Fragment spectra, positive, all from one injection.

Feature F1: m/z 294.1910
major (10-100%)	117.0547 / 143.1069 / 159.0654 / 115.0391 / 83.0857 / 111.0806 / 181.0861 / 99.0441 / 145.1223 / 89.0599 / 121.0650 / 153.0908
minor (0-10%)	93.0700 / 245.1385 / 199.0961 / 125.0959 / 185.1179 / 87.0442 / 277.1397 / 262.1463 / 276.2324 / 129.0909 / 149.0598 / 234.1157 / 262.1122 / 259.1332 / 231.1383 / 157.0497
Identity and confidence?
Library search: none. No formula scored well. Small ions: 145.1223 C8H17O2+, 143.1069 C8H15O2+, 117.0547 C5H9O3+, 93.0700 C7H9+, 89.0599 C4H9O2+, 87.0442 C4H7O2+, 83.0857 C6H11+. Commonly read as 89.0599 (polyethylene glycol unit), though other structures fit. Elutes at 8.2 min.

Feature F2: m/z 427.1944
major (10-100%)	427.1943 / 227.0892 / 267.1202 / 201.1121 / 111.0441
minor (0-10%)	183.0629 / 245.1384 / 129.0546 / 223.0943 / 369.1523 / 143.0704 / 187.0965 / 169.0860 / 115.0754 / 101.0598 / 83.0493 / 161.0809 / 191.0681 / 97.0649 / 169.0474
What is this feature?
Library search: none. No formula scored well. Small ions: 143.0704 C7H11O3+, 129.0546 C6H9O3+, 115.0754 C6H11O2+, 111.0441 C6H7O2+, 101.0598 C5H9O2+, 83.0493 C5H7O+. Elutes at 8.2 min.

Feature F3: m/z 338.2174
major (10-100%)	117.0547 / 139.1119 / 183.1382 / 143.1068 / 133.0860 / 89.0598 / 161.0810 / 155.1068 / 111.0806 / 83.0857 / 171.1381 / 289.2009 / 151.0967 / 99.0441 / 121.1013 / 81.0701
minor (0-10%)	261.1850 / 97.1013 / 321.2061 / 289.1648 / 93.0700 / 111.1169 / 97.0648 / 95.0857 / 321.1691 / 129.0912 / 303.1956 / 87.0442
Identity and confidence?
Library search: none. No formula scored well. Small ions: 171.1381 C10H19O2+, 161.0810 C7H13O4+, 151.0967 C6H15O4+, 143.1068 C8H15O2+, 133.0860 C6H13O3+, 121.1013 C9H13+, 117.0547 C5H9O3+, 111.0806 C7H11O+, 99.0441 C5H7O2+, 97.1013 C7H13+, 93.0700 C7H9+, 89.0598 C4H9O2+, 83.0857 C6H11+, 81.0701 C6H9+. Commonly read as 133.0860 (polyethylene glycol unit), 89.0598 (polyethylene glycol unit), though other structures fit. Elutes at 8.2 min.

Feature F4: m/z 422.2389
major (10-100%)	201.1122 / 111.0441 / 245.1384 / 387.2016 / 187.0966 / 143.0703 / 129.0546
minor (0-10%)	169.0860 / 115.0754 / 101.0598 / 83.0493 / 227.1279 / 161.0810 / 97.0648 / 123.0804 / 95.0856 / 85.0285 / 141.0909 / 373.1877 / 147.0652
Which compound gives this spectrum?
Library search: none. No formula scored well. Small ions: 143.0703 C7H11O3+, 129.0546 C6H9O3+, 115.0754 C6H11O2+, 111.0441 C6H7O2+, 101.0598 C5H9O2+, 83.0493 C5H7O+. Elutes at 8.2 min.

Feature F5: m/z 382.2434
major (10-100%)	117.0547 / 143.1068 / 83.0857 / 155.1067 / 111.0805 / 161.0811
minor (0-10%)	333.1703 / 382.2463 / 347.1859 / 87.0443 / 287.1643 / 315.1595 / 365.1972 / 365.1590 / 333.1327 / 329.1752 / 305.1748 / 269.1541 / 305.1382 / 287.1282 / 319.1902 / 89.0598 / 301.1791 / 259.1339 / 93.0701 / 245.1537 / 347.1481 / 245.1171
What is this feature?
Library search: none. No formula scored well. Small ions: 161.0811 C7H13O4+, 155.1067 C9H15O2+, 143.1068 C8H15O2+, 117.0547 C5H9O3+, 111.0805 C7H11O+, 87.0443 C4H7O2+, 83.0857 C6H11+. Elutes at 8.2 min.

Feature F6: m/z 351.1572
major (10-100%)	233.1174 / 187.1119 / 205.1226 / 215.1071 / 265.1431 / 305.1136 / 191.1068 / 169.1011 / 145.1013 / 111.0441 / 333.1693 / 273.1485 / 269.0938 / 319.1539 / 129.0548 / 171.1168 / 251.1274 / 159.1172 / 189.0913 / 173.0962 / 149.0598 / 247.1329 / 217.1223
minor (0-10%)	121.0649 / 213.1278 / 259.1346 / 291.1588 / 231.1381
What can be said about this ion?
Likely calcium adduct ion: CaC13H29NO7+. Confidence 0.53. Elutes at 8.2 min.

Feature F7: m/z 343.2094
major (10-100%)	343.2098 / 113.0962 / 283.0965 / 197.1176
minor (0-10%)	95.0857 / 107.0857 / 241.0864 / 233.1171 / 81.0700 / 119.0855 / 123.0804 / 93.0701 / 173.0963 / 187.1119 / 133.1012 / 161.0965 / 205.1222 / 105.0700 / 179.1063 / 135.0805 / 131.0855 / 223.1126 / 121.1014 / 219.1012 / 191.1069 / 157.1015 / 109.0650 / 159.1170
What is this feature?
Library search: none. No formula scored well. Small ions: 159.1170 C12H15+, 157.1015 C12H13+, 135.0805 C9H11O+, 133.1012 C10H13+, 131.0855 C10H11+, 123.0804 C8H11O+, 121.1014 C9H13+, 119.0855 C9H11+, 113.0962 C7H13O+, 109.0650 C7H9O+, 107.0857 C8H11+, 105.0700 C8H9+, 95.0857 C7H11+, 93.0701 C7H9+, 81.0700 C6H9+. Elutes at 8.2 min.

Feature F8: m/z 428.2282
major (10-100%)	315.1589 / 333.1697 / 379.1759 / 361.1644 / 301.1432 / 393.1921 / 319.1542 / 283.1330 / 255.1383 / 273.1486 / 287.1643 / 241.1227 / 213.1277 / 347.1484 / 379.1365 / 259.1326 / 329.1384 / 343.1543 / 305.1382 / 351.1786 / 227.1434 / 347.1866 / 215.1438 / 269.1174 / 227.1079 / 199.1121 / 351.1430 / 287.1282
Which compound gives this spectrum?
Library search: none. No formula scored well. Elutes at 8.3 min.

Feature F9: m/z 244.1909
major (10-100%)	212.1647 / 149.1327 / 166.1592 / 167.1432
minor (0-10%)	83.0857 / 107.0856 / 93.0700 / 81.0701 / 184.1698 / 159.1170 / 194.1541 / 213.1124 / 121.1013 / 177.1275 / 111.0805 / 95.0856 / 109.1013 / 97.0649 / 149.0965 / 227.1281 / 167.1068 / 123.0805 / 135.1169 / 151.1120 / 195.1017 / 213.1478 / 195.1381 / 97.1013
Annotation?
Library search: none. No formula scored well. Small ions: 167.1432 C11H19O+, 166.1592 C11H20N+, 83.0857 C6H11+, 81.0701 C6H9+. Elutes at 8.3 min.

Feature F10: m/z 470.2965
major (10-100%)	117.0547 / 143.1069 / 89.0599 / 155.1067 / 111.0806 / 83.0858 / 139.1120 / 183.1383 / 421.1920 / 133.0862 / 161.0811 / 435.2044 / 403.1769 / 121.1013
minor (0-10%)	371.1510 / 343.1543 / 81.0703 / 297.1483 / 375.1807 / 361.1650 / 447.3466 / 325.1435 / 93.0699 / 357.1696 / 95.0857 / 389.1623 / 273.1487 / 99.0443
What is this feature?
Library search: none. No formula scored well. Small ions: 161.0811 C7H13O4+, 155.1067 C9H15O2+, 143.1069 C8H15O2+, 139.1120 C9H15O+, 133.0862 C6H13O3+, 121.1013 C9H13+, 117.0547 C5H9O3+, 111.0806 C7H11O+, 99.0443 C5H7O2+, 95.0857 C7H11+, 93.0699 C7H9+, 89.0599 C4H9O2+, 83.0858 C6H11+, 81.0703 C6H9+. Commonly read as 89.0599 (polyethylene glycol unit), though other structures fit. Elutes at 8.3 min.

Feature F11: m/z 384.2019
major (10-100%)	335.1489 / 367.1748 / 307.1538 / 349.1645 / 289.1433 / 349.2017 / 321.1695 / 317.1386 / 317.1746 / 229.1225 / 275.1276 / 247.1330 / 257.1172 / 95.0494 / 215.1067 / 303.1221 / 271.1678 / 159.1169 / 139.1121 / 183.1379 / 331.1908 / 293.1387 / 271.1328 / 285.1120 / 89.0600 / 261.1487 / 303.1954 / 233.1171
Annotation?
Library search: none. No formula scored well. Small ions: 159.1169 C12H15+, 139.1121 C9H15O+, 95.0494 C6H7O+, 89.0600 C4H9O2+. Commonly read as 89.0600 (polyethylene glycol unit), though other structures fit. Elutes at 8.3 min.

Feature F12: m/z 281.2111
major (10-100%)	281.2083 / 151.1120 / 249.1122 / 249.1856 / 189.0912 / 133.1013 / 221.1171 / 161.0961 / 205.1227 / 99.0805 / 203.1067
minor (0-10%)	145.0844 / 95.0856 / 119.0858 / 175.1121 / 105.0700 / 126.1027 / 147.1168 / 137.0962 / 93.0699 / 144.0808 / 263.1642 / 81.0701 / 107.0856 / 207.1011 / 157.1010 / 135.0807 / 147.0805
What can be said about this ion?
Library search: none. No formula scored well. Small ions: 151.1120 C10H15O+, 147.1168 C11H15+, 137.0962 C9H13O+, 135.0807 C9H11O+, 133.1013 C10H13+, 119.0858 C9H11+, 107.0856 C8H11+, 105.0700 C8H9+, 99.0805 C6H11O+, 95.0856 C7H11+, 93.0699 C7H9+, 81.0701 C6H9+. Elutes at 8.3 min.

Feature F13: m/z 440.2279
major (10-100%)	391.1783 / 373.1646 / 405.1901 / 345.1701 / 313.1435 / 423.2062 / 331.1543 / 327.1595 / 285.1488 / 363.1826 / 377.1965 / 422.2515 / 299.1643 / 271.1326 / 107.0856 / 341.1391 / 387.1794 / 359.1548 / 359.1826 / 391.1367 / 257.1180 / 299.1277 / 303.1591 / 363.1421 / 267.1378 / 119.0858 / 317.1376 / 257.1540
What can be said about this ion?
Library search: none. No formula scored well. Small ions: 119.0858 C9H11+, 107.0856 C8H11+. Elutes at 8.3 min.

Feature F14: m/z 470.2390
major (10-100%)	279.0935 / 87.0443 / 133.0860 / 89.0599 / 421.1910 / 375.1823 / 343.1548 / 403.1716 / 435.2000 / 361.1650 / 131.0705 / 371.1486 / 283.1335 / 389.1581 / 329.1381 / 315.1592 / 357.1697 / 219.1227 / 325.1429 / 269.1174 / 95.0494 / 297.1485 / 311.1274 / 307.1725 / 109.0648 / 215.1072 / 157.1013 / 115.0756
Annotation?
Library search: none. No formula scored well. Small ions: 157.1013 C12H13+, 133.0860 C6H13O3+, 131.0705 C6H11O3+, 115.0756 C6H11O2+, 109.0648 C7H9O+, 95.0494 C6H7O+, 89.0599 C4H9O2+, 87.0443 C4H7O2+. Commonly read as 133.0860 (polyethylene glycol unit), 89.0599 (polyethylene glycol unit), though other structures fit. Elutes at 8.4 min.

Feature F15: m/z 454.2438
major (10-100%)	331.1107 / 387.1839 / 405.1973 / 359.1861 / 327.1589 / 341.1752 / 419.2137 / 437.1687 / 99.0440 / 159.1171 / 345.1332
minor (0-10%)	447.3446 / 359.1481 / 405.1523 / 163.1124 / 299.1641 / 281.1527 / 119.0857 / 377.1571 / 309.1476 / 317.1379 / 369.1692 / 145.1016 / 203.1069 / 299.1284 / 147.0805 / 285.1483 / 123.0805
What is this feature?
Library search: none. No formula scored well. Small ions: 163.1124 C11H15O+, 159.1171 C12H15+, 145.1016 C11H13+, 123.0805 C8H11O+, 119.0857 C9H11+, 99.0440 C5H7O2+. Elutes at 8.4 min.

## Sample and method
Source given for the study: environmental samples
Mass spectrometer: Q Exactive
Study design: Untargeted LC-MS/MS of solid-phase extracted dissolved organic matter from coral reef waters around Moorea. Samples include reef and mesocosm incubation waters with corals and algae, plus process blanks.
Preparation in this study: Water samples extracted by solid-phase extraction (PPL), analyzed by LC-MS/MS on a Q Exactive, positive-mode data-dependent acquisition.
Setting: coral reef, Moorea
Extract: solid-phase extraction (PPL)
Material: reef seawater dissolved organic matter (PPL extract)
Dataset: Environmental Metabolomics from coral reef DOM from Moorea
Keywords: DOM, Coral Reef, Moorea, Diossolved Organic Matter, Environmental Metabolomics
